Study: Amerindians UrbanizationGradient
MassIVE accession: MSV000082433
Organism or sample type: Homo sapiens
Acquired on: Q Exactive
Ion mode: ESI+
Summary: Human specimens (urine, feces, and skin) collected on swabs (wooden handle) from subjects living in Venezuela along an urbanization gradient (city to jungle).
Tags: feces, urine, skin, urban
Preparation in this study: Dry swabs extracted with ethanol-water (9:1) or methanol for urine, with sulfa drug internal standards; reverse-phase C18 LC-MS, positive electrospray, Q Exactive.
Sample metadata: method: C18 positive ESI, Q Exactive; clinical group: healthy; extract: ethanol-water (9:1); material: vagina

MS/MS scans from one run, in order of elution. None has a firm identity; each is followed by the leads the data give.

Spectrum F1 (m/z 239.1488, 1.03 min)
84.9599 = 26; 89.0599 = 999 "C4H9O2+ (piece *CCOCCO)"; 99.0442 = 23; 107.0705 = 33; 111.0804 = 22; 120.0809 = 26; 121.0842 = 27; 133.0860 = 389; 151.0966 = 26; 167.0898 = 47; 177.1121 = 41 "C8H17O4+ (piece *CCOCCOCCOCCO)"; 195.1228 = 23; 216.0547 = 62; 239.1489 = 64 "precursor"
ID: [M+H]+ of C10H22O6, probably pentaethylene glycol, OCCOCCOCCOCCOCCO.
Ranked candidates for C10H22O6 [M+H]+: pentaethylene glycol, OCCOCCOCCOCCOCCO: 88% | something else: 12%

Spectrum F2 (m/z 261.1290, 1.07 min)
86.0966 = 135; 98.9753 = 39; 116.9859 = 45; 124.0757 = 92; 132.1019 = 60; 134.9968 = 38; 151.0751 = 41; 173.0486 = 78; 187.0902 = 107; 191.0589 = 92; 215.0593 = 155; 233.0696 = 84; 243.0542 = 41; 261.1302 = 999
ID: Unknown.

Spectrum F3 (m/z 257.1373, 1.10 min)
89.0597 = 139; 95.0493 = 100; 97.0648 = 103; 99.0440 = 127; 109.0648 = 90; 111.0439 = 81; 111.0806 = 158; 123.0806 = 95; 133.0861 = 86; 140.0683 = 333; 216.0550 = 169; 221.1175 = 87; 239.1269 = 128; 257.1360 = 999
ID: Mass differences fit H2O to 239.1269, 2 H2O to 221.1175, C6H10O4 to 111.0806. Fragments with one fitting formula: 89.0597 C4H9O2+.

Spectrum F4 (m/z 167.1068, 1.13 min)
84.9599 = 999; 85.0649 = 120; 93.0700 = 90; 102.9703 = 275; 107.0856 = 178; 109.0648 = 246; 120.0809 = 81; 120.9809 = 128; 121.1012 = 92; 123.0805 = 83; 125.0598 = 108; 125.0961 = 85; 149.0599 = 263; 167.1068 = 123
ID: Ion C10H15O2+, likely [M+H]+ of C10H14O2; structure open. Much of the strong signal is not assigned to this ion.

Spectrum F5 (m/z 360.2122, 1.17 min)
69.0703 = 25; 86.0966 = 999 "C5H12N+"; 129.1027 = 34; 199.1806 = 465 "C11H23N2O+ (C5H7NO5 lost)"; 227.1758 = 116 "C12H23N2O2+ (C4H7NO4 lost)"; 247.1289 = 71 "C10H19N2O5+ (C6H11NO lost)"
ID: Ion C16H30N3O6+, likely [M+H]+ of C16H29N3O6; structure open.
Ranked candidates for C16H29N3O6 [M+H]+: Ile-Ile-Asp, CCC(C)C(N)C(=O)NC(C(=O)NC(CC(=O)O)C(=O)O)C(C)CC: 11% | Ile-Leu-Asp, CCC(C)C(N)C(=O)NC(CC(C)C)C(=O)NC(CC(=O)O)C(=O)O: 9% | Leu-Ile-Asp, CCC(C)C(NC(=O)C(N)CC(C)C)C(=O)NC(CC(=O)O)C(=O)O: 8% | Leu-Leu-Asp, CC(C)CC(N)C(=O)NC(CC(C)C)C(=O)NC(CC(=O)O)C(=O)O: 6% | something else: 66%

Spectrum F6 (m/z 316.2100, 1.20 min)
70.0657 = 72 "C4H8N+"; 84.0811 = 131 "C5H10N+"; 86.0965 = 196 "C5H12N+"; 87.0442 = 360 "C4H7O2+"; 95.0492 = 75 "C6H7O+"; 97.0649 = 362 "C6H9O+"; 99.0443 = 81 "C5H7O2+"; 116.0706 = 193 "C5H10NO2+"; 141.0912 = 946 "C8H13O2+ (C8H17NO3 lost)"; 155.0704 = 67 "C8H11O3+ (C8H19NO2 lost)"; 159.0655 = 216 "C7H11O4+ (C9H19NO lost)"; 176.0913 = 249 "C7H14NO4+ (C9H16O lost)"; 216.1235 = 797 "C10H18NO4+ (C6H12O lost)"; 316.2122 = 999 "precursor"
ID: Ion C16H30NO5+, likely [M+H]+ of C16H29NO5; structure open.
Ranked candidates for C16H29NO5 [M+H]+: COC(=O)CCC(=O)OCCN1C(C)(C)CC(O)CC1(C)C: 20% | C=C(CC(=O)OC)OOCCN1C(C)(C)CC(O)CC1(C)C: 11% | something else: 69%

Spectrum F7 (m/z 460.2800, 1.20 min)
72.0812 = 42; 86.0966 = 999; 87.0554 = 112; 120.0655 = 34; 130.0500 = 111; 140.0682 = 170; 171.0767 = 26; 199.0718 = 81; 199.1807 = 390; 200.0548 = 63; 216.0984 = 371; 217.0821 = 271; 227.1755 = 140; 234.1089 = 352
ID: Fragments with one fitting formula: 130.0500 C5H8NO3+, 87.0554 C3H7N2O+, 86.0966 C5H12N+. Formula candidates: C25H38N3O5+ 0.18.

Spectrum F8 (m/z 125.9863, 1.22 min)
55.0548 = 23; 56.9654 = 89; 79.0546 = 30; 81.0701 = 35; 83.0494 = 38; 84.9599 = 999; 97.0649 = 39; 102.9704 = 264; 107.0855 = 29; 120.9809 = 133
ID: Likely calcium adduct ion: CaC3H4NO2+.

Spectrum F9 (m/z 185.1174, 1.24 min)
81.0701 = 251 "C6H9+ (C4H8O3 lost)"; 84.9599 = 999; 85.0650 = 992 "C5H9O+ (C5H8O2 lost)"; 102.9704 = 278; 107.0856 = 590 "C8H11+ (C2H6O3 lost)"; 109.0649 = 768 "C7H9O+ (C3H8O2 lost)"; 121.1013 = 265; 123.0805 = 219; 125.0598 = 214 "C7H9O2+ (C3H8O lost)"; 125.0962 = 423; 131.0856 = 262 "C10H11+ (3 H2O lost)"; 143.9970 = 238; 149.0963 = 380; 167.1069 = 719 "C10H15O2+ (H2O lost)"
ID: Ion C10H17O3+, likely [M+H]+ of C10H16O3; structure open.

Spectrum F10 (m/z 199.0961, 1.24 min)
74.0968 = 257; 93.0700 = 390 "C7H9+ (C3H6O4 lost)"; 95.0493 = 889 "C6H7O+ (C4H8O3 lost)"; 99.0441 = 322 "C5H7O2+ (C5H8O2 lost)"; 111.0806 = 315 "C7H11O+ (C3H4O3 lost)"; 121.0648 = 282 "C8H9O+ (C2H6O3 lost)"; 128.9509 = 239; 135.0805 = 592; 139.0755 = 321 "C8H11O2+ (C2H4O2 lost)"; 146.9614 = 225; 153.0912 = 465 "C9H13O2+ (CH2O2 lost)"; 163.0756 = 409 "C10H11O2+ (2 H2O lost)"; 181.0861 = 999 "C10H13O3+ (H2O lost)"; 199.0950 = 316 "precursor"
ID: Ion C10H15O4+, likely [M+H]+ of C10H14O4; structure open.

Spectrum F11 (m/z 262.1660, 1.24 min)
86.0966 = 999; 95.0492 = 525 "C6H7O+ (C6H17NO4 lost)"; 109.0650 = 278 "C7H9O+ (C5H15NO4 lost)"; 127.0755 = 473 "C7H11O2+ (C5H13NO3 lost)"; 132.1018 = 154; 149.0962 = 256; 151.0755 = 440 "C9H11O2+ (C3H13NO3 lost)"; 153.0911 = 243 "C9H13O2+ (C3H11NO3 lost)"; 169.0865 = 155 "C9H13O3+ (C3H11NO2 lost)"; 191.1066 = 186 "C12H15O2+ (H9NO3 lost)"; 209.1175 = 608 "C12H17O3+ (2 H2O + NH3 lost)"; 215.0590 = 249; 227.0920 = 255; 227.1276 = 227 "C12H19O4+ (H2O + NH3 lost)"
ID: Ion formula C12H24NO5+; adduct and structure open. This scan alone may not settle the call.

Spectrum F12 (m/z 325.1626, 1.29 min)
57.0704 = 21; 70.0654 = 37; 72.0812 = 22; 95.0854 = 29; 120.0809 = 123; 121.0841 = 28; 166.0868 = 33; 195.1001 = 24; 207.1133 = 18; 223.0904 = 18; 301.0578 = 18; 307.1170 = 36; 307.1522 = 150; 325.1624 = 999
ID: Mass differences fit H2O to 307.1522. Fragments with one fitting formula: 120.0809 C8H10N+, 95.0854 C7H11+, 72.0812 C4H10N+, 70.0654 C4H8N+, 57.0704 C4H9+.

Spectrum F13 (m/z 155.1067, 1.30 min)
67.0546 = 392 "C5H7+ (C4H8O2 lost)"; 72.9375 = 486; 81.0701 = 589 "C6H9+ (C3H6O2 lost)"; 95.0492 = 530 "C6H7O+ (C3H8O lost)"; 95.0856 = 473 "C7H11+ (C2H4O2 lost)"; 97.0649 = 857 "C6H9O+ (C3H6O lost)"; 99.0441 = 571 "C5H7O2+ (C4H8 lost)"; 109.0649 = 539 "C7H9O+ (C2H6O lost)"; 109.1013 = 239 "C8H13+ (CH2O2 lost)"; 111.0441 = 472 "C6H7O2+ (C3H8 lost)"; 113.9638 = 999; 131.9743 = 564; 137.0598 = 331; 155.1068 = 934 "precursor"
ID: Ion C9H15O2+, likely [M+H]+ of C9H14O2; structure open.

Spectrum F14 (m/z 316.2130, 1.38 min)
70.0655 = 65 "C4H8N+"; 84.0810 = 92 "C5H10N+"; 85.0649 = 40 "C5H9O+"; 86.0966 = 592 "C5H12N+"; 87.0442 = 225 "C4H7O2+"; 95.0492 = 37 "C6H7O+"; 99.0440 = 119 "C5H7O2+"; 159.0656 = 191 "C7H11O4+ (C9H19NO lost)"; 165.0547 = 169 "C9H9O3+ (C7H21NO2 lost)"; 175.0970 = 40 "C8H15O4+ (C8H15NO lost)"; 176.0915 = 181 "C7H14NO4+ (C9H16O lost)"; 199.1807 = 199; 216.1234 = 864 "C10H18NO4+ (C6H12O lost)"; 316.2117 = 999 "precursor"
ID: Ion C16H30NO5+, likely [M+H]+ of C16H29NO5; structure open. This scan alone may not settle the call.
Ranked candidates for C16H29NO5 [M+H]+: COC(=O)CCC(=O)OCCN1C(C)(C)CC(O)CC1(C)C: 40% | C=C(CC(=O)OC)OOCCN1C(C)(C)CC(O)CC1(C)C: 5% | COC(=O)CCC(=O)OCCN1C(C)(C)CCC(O)C1(C)C: 3% | something else: 52%

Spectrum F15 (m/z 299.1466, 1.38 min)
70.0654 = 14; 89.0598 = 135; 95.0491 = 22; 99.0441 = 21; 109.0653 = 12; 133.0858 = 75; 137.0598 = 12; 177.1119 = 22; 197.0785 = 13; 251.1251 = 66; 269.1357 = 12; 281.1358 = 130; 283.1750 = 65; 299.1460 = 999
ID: Mass differences fit H2O to 281.1358. Fragments with one fitting formula: 89.0598 C4H9O2+, 70.0654 C4H8N+.

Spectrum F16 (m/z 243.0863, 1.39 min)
95.0493 = 791 "C6H7O+ (C5H8O5 lost)"; 99.0442 = 285 "C5H7O2+ (C6H8O4 lost)"; 109.0649 = 379 "C7H9O+ (C4H6O5 lost)"; 123.0806 = 203; 140.0469 = 571 "C7H8O3+•"; 149.0963 = 397; 153.0912 = 326 "C9H13O2+ (C2H2O4 lost)"; 155.0704 = 999 "C8H11O3+ (C3H4O3 lost)"; 165.0550 = 200 "C9H9O3+ (C2H6O3 lost)"; 181.0497 = 605 "C9H9O4+ (C2H6O2 lost)"; 193.0498 = 281 "C10H9O4+ (CH6O2 lost)"; 207.0656 = 283 "C11H11O4+ (2 H2O lost)"; 207.1382 = 324; 225.0763 = 188 "C11H13O5+ (H2O lost)"
ID: [M+H]+ of C11H14O6; best candidate, uncertain: 2,3-dihydroxy-1-(4-hydroxy-3,5-dimethoxyphenyl)propan-1-one, COc1cc(C(=O)C(O)CO)cc(OC)c1O.
Ranked candidates for C11H14O6 [M+H]+: 2,3-dihydroxy-1-(4-hydroxy-3,5-dimethoxyphenyl)propan-1-one, COc1cc(C(=O)C(O)CO)cc(OC)c1O: 59% | methyl 2-hydroxy-2-(4-hydroxy-3,5-dimethoxyphenyl)acetate, COC(=O)C(O)c1cc(OC)c(O)c(OC)c1: 3% | something else: 38%

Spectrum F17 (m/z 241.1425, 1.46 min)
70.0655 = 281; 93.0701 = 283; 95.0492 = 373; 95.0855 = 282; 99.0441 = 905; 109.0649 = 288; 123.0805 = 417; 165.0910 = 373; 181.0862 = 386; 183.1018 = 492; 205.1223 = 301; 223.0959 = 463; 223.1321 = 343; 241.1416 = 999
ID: Mass differences fit H2O to 223.1321, 2 H2O to 205.1223, C6H10O4 to 95.0855. Fragments with one fitting formula: 95.0855 C7H11+, 93.0701 C7H9+, 70.0655 C4H8N+.

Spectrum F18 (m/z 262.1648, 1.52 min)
70.0655 = 431 "C4H8N+ (C8H16O5 lost)"; 95.0492 = 476 "C6H7O+ (C6H17NO4 lost)"; 99.0442 = 270 "C5H7O2+ (C7H17NO3 lost)"; 104.0529 = 498; 109.0649 = 356 "C7H9O+ (C5H15NO4 lost)"; 123.0806 = 241; 127.0754 = 245 "C7H11O2+ (C5H13NO3 lost)"; 141.0910 = 347 "C8H13O2+ (C4H11NO3 lost)"; 149.0962 = 307; 151.0757 = 353 "C9H11O2+ (C3H13NO3 lost)"; 167.1069 = 238 "C10H15O2+ (C2H9NO3 lost)"; 191.1067 = 512 "C12H15O2+ (H9NO3 lost)"; 209.1174 = 999 "C12H17O3+ (2 H2O + NH3 lost)"; 227.1279 = 546 "C12H19O4+ (H2O + NH3 lost)"
ID: Tentative composition C12H24NO5+.

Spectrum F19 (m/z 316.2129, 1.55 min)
58.0657 = 68 "C3H8N+"; 72.0811 = 254 "C4H10N+"; 81.0701 = 74 "C6H9+"; 86.0966 = 123 "C5H12N+"; 102.0914 = 854 "C5H12NO+"; 116.0706 = 121 "C5H10NO2+"; 123.1168 = 200 "C9H15+ (C7H15NO5 lost)"; 159.0653 = 129 "C7H11O4+ (C9H19NO lost)"; 165.0550 = 104 "C9H9O3+ (C7H21NO2 lost)"; 171.1492 = 160; 176.0918 = 110 "C7H14NO4+ (C9H16O lost)"; 199.1440 = 72; 216.1233 = 501 "C10H18NO4+ (C6H12O lost)"; 316.2116 = 999 "precursor"
ID: Ion C16H30NO5+, likely [M+H]+ of C16H29NO5; structure open.
Ranked candidates for C16H29NO5 [M+H]+: COC(=O)CCC(=O)OCCN1C(C)(C)CC(O)CC1(C)C: 38% | C=C(CC(=O)OC)OOCCN1C(C)(C)CC(O)CC1(C)C: 17% | something else: 45%

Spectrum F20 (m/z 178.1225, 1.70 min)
58.0656 = 194 "C3H8N+ (C8H8O lost)"; 59.0735 = 17; 91.0543 = 113 "C7H7+ (C4H9NO lost)"; 119.0492 = 473 "C8H7O+ (C3H9N lost)"; 119.0855 = 14; 121.0648 = 11; 131.9742 = 12; 132.0807 = 13; 133.1012 = 20; 135.0803 = 16; 137.0964 = 16; 147.0440 = 48; 160.0758 = 125; 178.1227 = 999 "precursor"
ID: Ion C11H16NO+, likely [M]+ of C11H16NO; structure open.
Ranked candidates for C11H16NO [M]+: (2-formylphenyl)methyl-trimethylazanium, C[N+](C)(C)Cc1ccccc1C=O: 19% | (3-formylphenyl)methyl-trimethylazanium, C[N+](C)(C)Cc1cccc(C=O)c1: 5% | trimethyl(phenacyl)azanium, C[N+](C)(C)CC(=O)c1ccccc1: 3% | something else: 73%

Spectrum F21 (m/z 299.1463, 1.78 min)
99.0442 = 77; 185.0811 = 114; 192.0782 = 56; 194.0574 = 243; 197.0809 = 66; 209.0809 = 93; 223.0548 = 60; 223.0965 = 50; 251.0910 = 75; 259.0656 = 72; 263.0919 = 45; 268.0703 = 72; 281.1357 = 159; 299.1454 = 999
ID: Tentative composition C13H24NaO6+. This scan alone may not settle the call.

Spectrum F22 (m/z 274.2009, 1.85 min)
95.0491 = 470 "C6H7O+ (C8H21NO3 lost)"; 99.0441 = 506 "C5H7O2+ (C9H21NO2 lost)"; 101.0598 = 206 "C5H9O2+ (C9H19NO2 lost)"; 109.0649 = 295 "C7H9O+ (C7H19NO3 lost)"; 135.0805 = 135; 151.1118 = 174; 153.0912 = 999; 169.1225 = 213 "C10H17O2+ (C4H11NO2 lost)"; 179.0704 = 143; 211.1330 = 724 "C12H19O3+ (C2H9NO lost)"; 221.1178 = 208; 239.0922 = 131; 239.1281 = 152; 274.2020 = 206 "precursor"
ID: Ion formula C14H28NO4+; adduct and structure open. This scan alone may not settle the call.

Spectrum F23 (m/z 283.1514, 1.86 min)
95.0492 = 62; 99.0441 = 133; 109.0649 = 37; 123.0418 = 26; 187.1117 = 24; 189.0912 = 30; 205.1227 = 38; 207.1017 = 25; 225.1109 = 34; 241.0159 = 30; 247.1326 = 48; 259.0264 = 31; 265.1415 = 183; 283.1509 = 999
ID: Mass differences fit H2O to 265.1415. Formula candidates: C13H24NaO5+ 0.34.

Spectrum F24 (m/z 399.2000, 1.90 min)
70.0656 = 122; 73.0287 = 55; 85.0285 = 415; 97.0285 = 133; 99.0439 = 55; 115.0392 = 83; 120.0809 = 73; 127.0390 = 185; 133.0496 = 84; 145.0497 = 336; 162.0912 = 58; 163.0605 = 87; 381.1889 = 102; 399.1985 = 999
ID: Mass differences fit H2O to 381.1889. Fragments with one fitting formula: 120.0809 C8H10N+, 115.0392 C5H7O3+, 85.0285 C4H5O2+, 73.0287 C3H5O2+, 70.0656 C4H8N+.

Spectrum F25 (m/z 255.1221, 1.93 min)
95.0492 = 336 "C6H7O+ (C5H13NaO4 lost)"; 99.0441 = 784 "C5H7O2+ (C6H13NaO3 lost)"; 109.0649 = 530 "C7H9O+ (C4H11NaO4 lost)"; 111.0805 = 418 "C7H11O+ (C4H9NaO4 lost)"; 125.0598 = 308 "C7H9O2+ (C4H11NaO3 lost)"; 127.0755 = 278 "C7H11O2+ (C4H9NaO3 lost)"; 149.0962 = 297; 167.0704 = 760 "C9H11O3+ (C2H9NaO2 lost)"; 177.0914 = 381 "C11H13O2+ (H7NaO3 lost)"; 191.1066 = 447; 219.1020 = 555; 237.1122 = 603; 237.1487 = 368; 255.1206 = 999 "precursor"
ID: Tentative composition C11H20NaO5+. This scan alone may not settle the call.

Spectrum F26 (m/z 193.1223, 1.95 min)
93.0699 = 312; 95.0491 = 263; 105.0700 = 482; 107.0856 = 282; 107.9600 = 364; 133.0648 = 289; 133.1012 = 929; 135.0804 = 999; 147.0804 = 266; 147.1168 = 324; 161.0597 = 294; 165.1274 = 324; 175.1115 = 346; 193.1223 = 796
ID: Mass differences fit H2O to 175.1115, CO to 165.1274, CH2O2 to 147.1168, C2H6O to 147.0804. Fragments with one fitting formula: 147.1168 C11H15+, 107.0856 C8H11+, 105.0700 C8H9+, 93.0699 C7H9+.

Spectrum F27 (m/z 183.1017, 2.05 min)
93.0700 = 375 "C7H9+ (C3H6O3 lost)"; 95.0856 = 490 "C7H11+ (C3H4O3 lost)"; 97.0649 = 353 "C6H9O+ (C4H6O2 lost)"; 99.0441 = 933 "C5H7O2+ (C5H8O lost)"; 113.9638 = 980; 119.0856 = 340 "C9H11+ (CH2O2 + H2O lost)"; 123.0805 = 999; 125.0598 = 814 "C7H9O2+ (C3H6O lost)"; 131.9743 = 535; 137.0961 = 681 "C9H13O+ (CH2O2 lost)"; 147.0806 = 315 "C10H11O+ (2 H2O lost)"; 155.1068 = 273 "C9H15O2+ (CO lost)"; 165.0912 = 861 "C10H13O2+ (H2O lost)"; 183.1019 = 545 "precursor"
ID: Ion C10H15O3+, likely [M+H]+ of C10H14O3; structure open.

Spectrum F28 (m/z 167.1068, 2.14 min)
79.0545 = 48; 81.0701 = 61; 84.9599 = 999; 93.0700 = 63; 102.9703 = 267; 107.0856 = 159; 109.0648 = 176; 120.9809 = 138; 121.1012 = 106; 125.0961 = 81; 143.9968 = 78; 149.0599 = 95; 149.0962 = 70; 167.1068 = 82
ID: Ion C10H15O2+, likely [M+H]+ of C10H14O2; structure open. Much of the strong signal is not assigned to this ion.

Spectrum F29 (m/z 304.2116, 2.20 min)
99.0442 = 947 "C5H7O2+"; 109.0649 = 520 "C7H9O+ (C8H21NO4 lost)"; 121.1012 = 587; 137.0597 = 486 "C8H9O2+ (C7H21NO3 lost)"; 141.0913 = 398 "C8H13O2+ (C7H17NO3 lost)"; 149.0963 = 551; 151.0393 = 405 "C8H7O3+ (C7H23NO2 lost)"; 167.1069 = 428 "C10H15O2+ (C5H15NO3 lost)"; 187.0954 = 367 "C9H15O4+ (C6H15NO lost)"; 191.1069 = 369 "C12H15O2+ (C3H15NO3 lost)"; 223.1332 = 456 "C13H19O3+ (C2H11NO2 lost)"; 233.1172 = 337; 251.1281 = 904; 269.1382 = 999
ID: Tentative composition C15H30NO5+. Another ion of the same compound would help confirm this.
